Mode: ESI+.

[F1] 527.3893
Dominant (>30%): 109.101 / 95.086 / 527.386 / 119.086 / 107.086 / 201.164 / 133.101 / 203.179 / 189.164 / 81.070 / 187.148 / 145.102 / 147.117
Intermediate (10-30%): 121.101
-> Formula candidates: C37H51O2+ (score 0.77, explains 100%); C29H55N2O4S+ (score 0.23, explains 100%). Under C37H51O2+: fragments: 203.179 C15H23+, 201.164 C15H21+, 189.164 C14H21+, 187.148 C14H19+, 147.117 C11H15+, 145.102 C11H13+, 119.086 C9H11+, 109.101 C8H13+, 107.086 C8H11+, 95.086 C7H11+, 81.070 C6H9+. tR 675 s.

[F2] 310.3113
Dominant (>30%): 310.311 [precursor] / 72.045 [C3H6NO+]
Intermediate (10-30%): 81.070 [C6H9+]
Minor (<10%): 114.091 [C6H12NO+ (loss of C14H28)] / 83.086 [C6H11+] / 95.086 [C7H11+] / 121.102 / 71.086 [C5H11+] / 107.086 [C8H11+] / 265.978 / 135.117 / 184.170 [C11H22NO+ (loss of C9H18)] / 97.102 [C7H13+] / 275.830
-> Tentatively the lipid FA 18:1 amide of dimethylamine (C20H39NO, [M+H]+). (p = 0.61). tR 650 s.

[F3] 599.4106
Dominant (>30%): 155.107 [C9H15O2+] / 221.154 [C14H21O2+] / 113.096 [C7H13O+] / 165.091 [C10H13O2+] / 95.086 [C7H11+] / 97.065 [C6H9O+] / 599.408 [precursor] / 119.086 [C9H11+]
Intermediate (10-30%): 145.101 [C11H13+] / 93.070 [C7H9+] / 81.070 [C6H9+] / 105.070 [C8H9+] / 147.080 [C10H11O+] / 203.143 [C14H19O+]
-> Best ion formula, uncertain: C40H55O4+. A better scan would help confirm this. (p = 0.79). tR 633 s.

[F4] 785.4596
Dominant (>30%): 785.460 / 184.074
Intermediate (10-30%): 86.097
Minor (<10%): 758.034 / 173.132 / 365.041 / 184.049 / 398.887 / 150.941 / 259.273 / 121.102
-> Low-mass fragments fit 173.132 C13H17+, 86.097 C5H12N+. tR 704 s.

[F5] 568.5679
Dominant (>30%): 568.567 [precursor] / 311.295 [C20H39O2+] / 284.295 [C18H38NO+]
Intermediate (10-30%): 312.327 [C20H42NO+] / 283.263 [C18H35O2+] / 331.189 / 88.076 [C4H10NO+] / 285.186 / 182.049 / 102.091 [C5H12NO+]
Minor (<10%): 95.086 [C7H11+] / 109.102 [C8H13+] / 71.086 [C5H11+] / 267.174
-> Best ion formula, uncertain: C36H74NO3+. (p = 0.84). tR 658 s.

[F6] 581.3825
Dominant (>30%): 581.381 [precursor]
Intermediate (10-30%): 247.130 [C13H20NaO3+] / 303.157 [C16H24NaO4+]
Minor (<10%): 95.086 [C7H11+] / 81.070 [C6H9+] / 107.085 [C8H11+] / 174.819 / 83.086 [C6H11+] / 109.101 [C8H13+] / 320.203 / 495.103 / 93.104 / 70.032
-> Best ion formula, uncertain: C34H54NaO6+. (p = 0.66). tR 653 s.

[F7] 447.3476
Dominant (>30%): 167.070 [C9H11O3+] / 165.091 [C10H13O2+]
Intermediate (10-30%): 191.107 [C12H15O2+] / 164.084 [C10H12O2+•] / 95.086 [C7H11+] / 83.086 [C6H11+] / 166.095 / 81.070 [C6H9+] / 109.101 [C8H13+] / 429.369
Minor (<10%): 151.076 [C9H11O2+] / 428.366 / 97.101 [C7H13+] / 205.123 [C13H17O2+]
-> Best ion formula, uncertain: C28H47O4+. (p = 0.78). tR 676 s.

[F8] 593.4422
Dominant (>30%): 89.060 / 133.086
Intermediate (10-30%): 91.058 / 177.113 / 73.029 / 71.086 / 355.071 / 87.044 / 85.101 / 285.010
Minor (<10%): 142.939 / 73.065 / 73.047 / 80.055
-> Formula candidates: C35H61O7+ (score 0.57, explains 62%). Top candidate: [M+H]+ of C35H60O7. Under C35H61O7+: fragment formulas: 87.044 C4H7O2+, 85.101 C6H13+, 73.065 C4H9O+, 73.029 C3H5O2+, 71.086 C5H11+. tR 673 s.

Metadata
Listed for the study as a whole: Homo sapiens, Solanum lycopersicum
Acquired on: Q Exactive
Method: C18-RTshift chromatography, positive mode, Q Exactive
Group: mixture percent fecal 1_fecal 2_tomato_serum: 20_40_20_20
Extract: 70/30 methanol/water, SPE
Material: mixture of extracts
Title: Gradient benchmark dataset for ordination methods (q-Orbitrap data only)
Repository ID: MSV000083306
